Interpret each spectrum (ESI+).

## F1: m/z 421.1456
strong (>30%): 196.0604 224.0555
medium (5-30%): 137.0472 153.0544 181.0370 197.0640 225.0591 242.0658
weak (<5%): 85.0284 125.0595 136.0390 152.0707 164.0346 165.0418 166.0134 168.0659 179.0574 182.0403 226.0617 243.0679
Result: Likely COc1ccc2c(c1OC)OC(OC1OC(CO)C(O)C(O)C1O)C(=O)N2O or a close isomer (C16H21NO11, [M+NH4]+). Likely class: Organooxygen compounds. tR 2.0 min.
Fragment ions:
  153.0544 = C8H9O3+
  181.0370 = C8H7NO4+•
  196.0604 = C9H10NO4+
  224.0555 = C10H10NO5+
  242.0658 = C10H12NO6+
Chance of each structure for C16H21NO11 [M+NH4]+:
  0.72 COc1ccc2c(c1OC)OC(OC1OC(CO)C(O)C(O)C1O)C(=O)N2O
  0.28 none of these

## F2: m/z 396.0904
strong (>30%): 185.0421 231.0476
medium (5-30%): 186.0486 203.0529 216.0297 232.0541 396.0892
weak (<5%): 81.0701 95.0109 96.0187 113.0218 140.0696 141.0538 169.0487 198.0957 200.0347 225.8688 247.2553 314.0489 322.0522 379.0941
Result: Likely DIMBOA + O-Hex, COc1ccc2c(c1)OC(OC1OC(CO)C(O)C(O)C1O)C(=O)N2O or a close isomer (C15H19NO10, [M+Na]+). tR 2.0 min.
Fragment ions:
  185.0421 = C6H10NaO5+
  203.0529 = C6H12NaO6+
  216.0297 = C11H6NO4+
  231.0476 = C7H12NaO7+
  396.0892 = precursor
Chance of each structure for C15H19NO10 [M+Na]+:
  0.84 DIMBOA + O-Hex, COc1ccc2c(c1)OC(OC1OC(CO)C(O)C(O)C1O)C(=O)N2O
  0.16 none of these

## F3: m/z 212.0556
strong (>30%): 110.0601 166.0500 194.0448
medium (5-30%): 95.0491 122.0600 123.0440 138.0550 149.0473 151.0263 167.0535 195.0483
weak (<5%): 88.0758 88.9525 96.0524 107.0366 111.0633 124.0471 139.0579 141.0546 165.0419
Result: [M+H]+ of C9H9NO5, probably DIMBOA, COc1ccc2c(c1)OC(O)C(=O)N2O. Likely class: Benzoxazines. tR 2.0 min.
Fragment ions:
  95.0491 = C6H7O+
  110.0601 = C6H8NO+
  122.0600 = C7H8NO+ (C2H2O4 lost)
  123.0440 = C7H7O2+ (C2H3NO3 lost)
  138.0550 = C7H8NO2+ (C2H2O3 lost)
  166.0500 = C8H8NO3+ (CH2O2 lost)
  194.0448 = C9H8NO4+ (H2O lost)
Chance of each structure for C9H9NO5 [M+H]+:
  0.79 DIMBOA, COc1ccc2c(c1)OC(O)C(=O)N2O
  0.21 none of these

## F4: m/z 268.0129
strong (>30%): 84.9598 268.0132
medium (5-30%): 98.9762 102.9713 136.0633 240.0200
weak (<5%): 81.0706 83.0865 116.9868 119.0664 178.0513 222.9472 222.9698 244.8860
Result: Reads as inorganic or metal-containing ion. tR 2.0 min.

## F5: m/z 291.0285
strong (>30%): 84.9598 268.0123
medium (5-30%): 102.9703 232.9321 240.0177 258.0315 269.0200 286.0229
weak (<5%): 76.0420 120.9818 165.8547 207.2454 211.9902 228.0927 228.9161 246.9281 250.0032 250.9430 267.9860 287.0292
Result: Probably not a sample metabolite as such: calcium adduct ion, CaC11H11N2O5+. tR 2.0 min.

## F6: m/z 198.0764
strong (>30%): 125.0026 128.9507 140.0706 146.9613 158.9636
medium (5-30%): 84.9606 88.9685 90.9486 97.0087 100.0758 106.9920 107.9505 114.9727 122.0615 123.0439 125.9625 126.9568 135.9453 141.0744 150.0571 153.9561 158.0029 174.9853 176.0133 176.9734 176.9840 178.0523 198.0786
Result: Ion formula probably C9H12NO4+. This spectrum alone may not be enough to confirm it. Much of the strong signal is not assigned to this ion. tR 2.0 min.

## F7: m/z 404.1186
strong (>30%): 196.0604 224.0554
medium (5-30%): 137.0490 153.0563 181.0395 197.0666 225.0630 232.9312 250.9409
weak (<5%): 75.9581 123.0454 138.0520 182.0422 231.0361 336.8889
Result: Tentatively COc1ccc2c(c1OC)OC(OC1OC(CO)C(O)C(O)C1O)C(=O)N2O or a related isomer (C16H21NO11, [M+H]+). Likely class: Organooxygen compounds. tR 2.0 min.
Fragment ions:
  196.0604 = C9H10NO4+
  224.0554 = C10H10NO5+
  225.0630 = C10H11NO5+•
Chance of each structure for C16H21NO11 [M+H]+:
  0.57 COc1ccc2c(c1OC)OC(OC1OC(CO)C(O)C(O)C1O)C(=O)N2O
  0.03 COc1cc2c(cc1OC)N(O)C(=O)C(OC1OC(CO)C(O)C(O)C1O)O2 (in silico)
  0.40 none of these

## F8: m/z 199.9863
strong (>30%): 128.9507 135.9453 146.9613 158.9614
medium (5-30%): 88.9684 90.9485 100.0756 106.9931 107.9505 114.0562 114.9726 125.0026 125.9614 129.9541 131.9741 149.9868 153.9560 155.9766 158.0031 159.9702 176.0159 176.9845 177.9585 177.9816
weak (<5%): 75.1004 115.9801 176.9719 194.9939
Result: Reads as inorganic or metal-containing ion. tR 2.1 min.

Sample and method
Organism or sample type: Zea mays with Bacillus subtilis
Mass spectrometer: Q-Exactive
Preparation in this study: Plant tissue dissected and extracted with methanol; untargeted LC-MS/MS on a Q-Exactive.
Material: corn plant tissue
Extract: methanol
Treatment: Bacillus subtilis inoculation
Study: Corn-Bacillus Interaction V
